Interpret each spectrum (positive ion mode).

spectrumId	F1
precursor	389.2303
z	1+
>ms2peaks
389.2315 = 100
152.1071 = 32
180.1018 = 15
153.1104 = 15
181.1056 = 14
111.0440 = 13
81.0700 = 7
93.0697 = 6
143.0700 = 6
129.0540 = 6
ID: Small ions: 152.1071 C9H14NO+, 143.0700 C7H11O3+, 111.0440 C6H7O2+, 93.0697 C7H9+, 81.0700 C6H9+. Eluted at 554 s.

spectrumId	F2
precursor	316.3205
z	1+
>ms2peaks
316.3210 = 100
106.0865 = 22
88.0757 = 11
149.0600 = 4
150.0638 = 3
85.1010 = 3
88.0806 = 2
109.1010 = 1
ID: Small ions: 109.1010 C8H13+, 106.0865 C4H12NO2+, 88.0757 C4H10NO+, 85.1010 C6H13+. Eluted at 584 s.

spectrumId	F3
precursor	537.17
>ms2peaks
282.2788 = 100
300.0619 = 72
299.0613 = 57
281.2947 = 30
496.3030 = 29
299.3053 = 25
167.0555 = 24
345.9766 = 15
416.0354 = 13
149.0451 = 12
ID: Likely siloxane background ion. Estimated probability 0.95. Eluted at 710 s.

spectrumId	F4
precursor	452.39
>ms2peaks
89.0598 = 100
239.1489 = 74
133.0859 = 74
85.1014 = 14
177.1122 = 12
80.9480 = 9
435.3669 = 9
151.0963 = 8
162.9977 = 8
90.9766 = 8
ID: Small ions: 133.0859 C6H13O3+, 89.0598 C4H9O2+, 85.1014 C6H13+. Commonly read as 133.0859 (polyethylene glycol unit), 89.0598 (polyethylene glycol unit), though other structures fit. Eluted at 678 s.

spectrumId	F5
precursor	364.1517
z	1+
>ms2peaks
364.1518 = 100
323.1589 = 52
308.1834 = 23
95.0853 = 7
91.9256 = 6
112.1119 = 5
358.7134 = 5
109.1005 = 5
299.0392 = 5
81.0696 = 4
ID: Small ions: 112.1119 C7H14N+, 95.0853 C7H11+, 81.0696 C6H9+. Eluted at 599 s.

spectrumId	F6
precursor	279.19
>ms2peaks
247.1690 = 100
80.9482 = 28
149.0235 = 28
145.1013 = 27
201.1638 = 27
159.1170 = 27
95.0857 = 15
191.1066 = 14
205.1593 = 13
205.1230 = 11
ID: Small ions: 159.1170 C12H15+, 145.1013 C11H13+, 95.0857 C7H11+. Eluted at 551 s.

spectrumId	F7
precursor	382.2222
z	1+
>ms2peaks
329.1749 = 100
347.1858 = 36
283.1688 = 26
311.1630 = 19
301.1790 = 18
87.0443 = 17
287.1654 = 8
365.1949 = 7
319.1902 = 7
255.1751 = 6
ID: Small ions: 87.0443 C4H7O2+. Eluted at 529 s.

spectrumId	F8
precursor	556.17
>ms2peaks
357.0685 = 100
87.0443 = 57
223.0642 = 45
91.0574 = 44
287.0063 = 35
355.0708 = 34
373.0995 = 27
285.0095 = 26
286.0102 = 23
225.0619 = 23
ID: Small ions: 87.0443 C4H7O2+. Eluted at 673 s.

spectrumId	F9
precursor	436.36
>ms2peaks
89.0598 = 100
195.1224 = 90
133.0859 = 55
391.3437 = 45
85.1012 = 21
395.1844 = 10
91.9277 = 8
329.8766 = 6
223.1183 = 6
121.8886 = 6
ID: Small ions: 133.0859 C6H13O3+, 89.0598 C4H9O2+, 85.1012 C6H13+. Commonly read as 133.0859 (polyethylene glycol unit), 89.0598 (polyethylene glycol unit), though other structures fit. Eluted at 692 s.

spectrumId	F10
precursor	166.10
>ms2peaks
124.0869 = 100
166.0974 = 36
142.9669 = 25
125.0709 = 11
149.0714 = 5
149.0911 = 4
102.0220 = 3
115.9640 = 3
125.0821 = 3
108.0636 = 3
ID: No annotation. Eluted at 788 s.

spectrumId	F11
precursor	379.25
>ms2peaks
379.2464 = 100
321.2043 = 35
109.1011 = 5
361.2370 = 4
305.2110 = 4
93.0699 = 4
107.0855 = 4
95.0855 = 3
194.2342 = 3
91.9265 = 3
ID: Small ions: 109.1011 C8H13+, 107.0855 C8H11+, 95.0855 C7H11+, 93.0699 C7H9+. Eluted at 595 s.

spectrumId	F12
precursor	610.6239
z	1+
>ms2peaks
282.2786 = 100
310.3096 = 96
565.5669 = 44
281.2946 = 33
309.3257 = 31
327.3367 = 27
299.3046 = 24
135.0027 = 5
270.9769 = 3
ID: Unknown. Eluted at 758 s.

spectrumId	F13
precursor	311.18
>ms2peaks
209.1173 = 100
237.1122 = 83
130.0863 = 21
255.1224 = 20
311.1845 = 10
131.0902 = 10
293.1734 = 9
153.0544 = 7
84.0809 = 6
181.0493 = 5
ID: Small ions: 130.0863 C6H12NO2+, 84.0809 C5H10N+. Eluted at 557 s.

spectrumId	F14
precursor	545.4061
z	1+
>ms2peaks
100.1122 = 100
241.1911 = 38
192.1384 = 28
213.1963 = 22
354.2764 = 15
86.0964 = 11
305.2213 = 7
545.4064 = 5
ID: Small ions: 100.1122 C6H14N+, 86.0964 C5H12N+. Eluted at 534 s.

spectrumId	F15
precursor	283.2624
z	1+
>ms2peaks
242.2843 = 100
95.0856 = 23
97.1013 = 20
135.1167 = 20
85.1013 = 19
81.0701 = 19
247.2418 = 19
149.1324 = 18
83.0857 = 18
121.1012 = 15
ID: Small ions: 97.1013 C7H13+, 95.0856 C7H11+, 85.1013 C6H13+, 83.0857 C6H11+, 81.0701 C6H9+. Eluted at 640 s.

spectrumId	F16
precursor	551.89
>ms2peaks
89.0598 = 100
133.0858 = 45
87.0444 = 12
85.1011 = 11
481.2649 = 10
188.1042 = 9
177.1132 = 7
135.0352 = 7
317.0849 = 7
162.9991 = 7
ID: Small ions: 133.0858 C6H13O3+, 89.0598 C4H9O2+, 87.0444 C4H7O2+, 85.1011 C6H13+. Commonly read as 133.0858 (polyethylene glycol unit), 89.0598 (polyethylene glycol unit), though other structures fit. Eluted at 744 s.

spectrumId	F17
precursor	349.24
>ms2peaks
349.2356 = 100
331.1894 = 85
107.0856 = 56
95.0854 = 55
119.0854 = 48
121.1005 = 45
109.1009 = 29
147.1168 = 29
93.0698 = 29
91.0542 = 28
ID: Small ions: 147.1168 C11H15+, 119.0854 C9H11+, 109.1009 C8H13+, 107.0856 C8H11+, 95.0854 C7H11+, 93.0698 C7H9+, 91.0542 C7H7+. Commonly read as 91.0542 (benzyl or tropylium), though other structures fit. Eluted at 566 s.

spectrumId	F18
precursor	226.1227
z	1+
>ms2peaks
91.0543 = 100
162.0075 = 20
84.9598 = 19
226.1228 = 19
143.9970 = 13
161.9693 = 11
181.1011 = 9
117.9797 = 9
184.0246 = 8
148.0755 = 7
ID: Small ions: 91.0543 C7H7+. Commonly read as 91.0543 (benzyl or tropylium), though other structures fit. Eluted at 545 s.

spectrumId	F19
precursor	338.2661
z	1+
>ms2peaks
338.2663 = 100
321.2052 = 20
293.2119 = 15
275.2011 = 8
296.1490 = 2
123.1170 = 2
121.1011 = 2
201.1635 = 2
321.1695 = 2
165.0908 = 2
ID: Small ions: 123.1170 C9H15+, 121.1011 C9H13+. Eluted at 561 s.

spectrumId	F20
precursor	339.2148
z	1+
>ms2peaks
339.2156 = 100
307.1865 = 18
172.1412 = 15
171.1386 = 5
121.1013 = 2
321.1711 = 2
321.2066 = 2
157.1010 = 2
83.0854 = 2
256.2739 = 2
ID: Small ions: 171.1386 C10H19O2+, 157.1010 C12H13+, 121.1013 C9H13+, 83.0854 C6H11+. Eluted at 526 s.

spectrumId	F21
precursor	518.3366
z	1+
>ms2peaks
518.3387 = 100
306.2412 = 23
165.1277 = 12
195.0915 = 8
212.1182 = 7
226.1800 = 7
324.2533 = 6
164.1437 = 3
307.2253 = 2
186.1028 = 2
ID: Small ions: 165.1277 C11H17O+, 164.1437 C11H18N+. Eluted at 575 s.

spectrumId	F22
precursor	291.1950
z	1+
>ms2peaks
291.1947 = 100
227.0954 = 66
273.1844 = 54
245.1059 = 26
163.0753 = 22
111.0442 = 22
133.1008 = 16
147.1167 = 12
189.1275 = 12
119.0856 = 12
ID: Small ions: 147.1167 C11H15+, 133.1008 C10H13+, 119.0856 C9H11+, 111.0442 C6H7O2+. Eluted at 531 s.

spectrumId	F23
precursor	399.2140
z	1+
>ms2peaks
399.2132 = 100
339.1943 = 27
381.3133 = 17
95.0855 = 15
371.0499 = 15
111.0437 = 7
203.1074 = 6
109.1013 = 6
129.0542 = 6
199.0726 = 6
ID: Small ions: 129.0542 C6H9O3+, 111.0437 C6H7O2+, 109.1013 C8H13+, 95.0855 C7H11+. Eluted at 595 s.

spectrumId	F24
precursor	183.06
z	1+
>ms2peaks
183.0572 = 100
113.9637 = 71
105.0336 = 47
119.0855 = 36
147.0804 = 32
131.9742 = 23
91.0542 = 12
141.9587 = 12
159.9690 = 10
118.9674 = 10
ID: Small ions: 91.0542 C7H7+. Commonly read as 91.0542 (benzyl or tropylium), though other structures fit. Eluted at 596 s.

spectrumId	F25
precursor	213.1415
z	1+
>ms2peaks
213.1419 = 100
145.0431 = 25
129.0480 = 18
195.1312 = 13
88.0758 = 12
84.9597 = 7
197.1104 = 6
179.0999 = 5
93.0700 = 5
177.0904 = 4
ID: Small ions: 93.0700 C7H9+. Eluted at 530 s.

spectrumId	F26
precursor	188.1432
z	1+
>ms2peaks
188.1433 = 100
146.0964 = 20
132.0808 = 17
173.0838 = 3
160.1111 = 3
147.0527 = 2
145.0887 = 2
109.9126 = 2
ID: Small ions: 146.0964 C10H12N+, 132.0808 C9H10N+. Eluted at 594 s.

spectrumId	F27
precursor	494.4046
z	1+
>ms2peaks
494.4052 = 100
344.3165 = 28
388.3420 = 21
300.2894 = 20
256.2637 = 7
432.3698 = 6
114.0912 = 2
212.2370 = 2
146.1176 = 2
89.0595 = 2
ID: Small ions: 146.1176 C7H16NO2+, 114.0912 C6H12NO+, 89.0595 C4H9O2+. Eluted at 538 s.

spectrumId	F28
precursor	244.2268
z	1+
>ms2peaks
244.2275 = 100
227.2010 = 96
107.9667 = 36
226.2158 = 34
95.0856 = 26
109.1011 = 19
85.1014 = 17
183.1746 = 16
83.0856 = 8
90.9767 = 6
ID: Small ions: 85.1014 C6H13+, 83.0856 C6H11+. Eluted at 590 s.

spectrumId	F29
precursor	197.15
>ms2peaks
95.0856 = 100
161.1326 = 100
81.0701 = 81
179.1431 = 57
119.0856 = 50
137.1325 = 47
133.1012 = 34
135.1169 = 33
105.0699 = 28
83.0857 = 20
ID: Not annotated. Eluted at 581 s.

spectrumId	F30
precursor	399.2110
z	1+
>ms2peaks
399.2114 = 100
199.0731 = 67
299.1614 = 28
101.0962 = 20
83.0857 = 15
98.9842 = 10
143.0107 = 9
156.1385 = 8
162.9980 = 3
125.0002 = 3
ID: Small ions: 156.1385 C9H18NO+, 101.0962 C6H13O+, 83.0857 C6H11+. Eluted at 674 s.

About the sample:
Source given for the study: environmental samples
Instrument: Q Exactive
Extract: PPL solid phase extraction
Material: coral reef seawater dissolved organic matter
Setting: coral reef
Data set: Coral Reef DOM - HRAMP
Keywords: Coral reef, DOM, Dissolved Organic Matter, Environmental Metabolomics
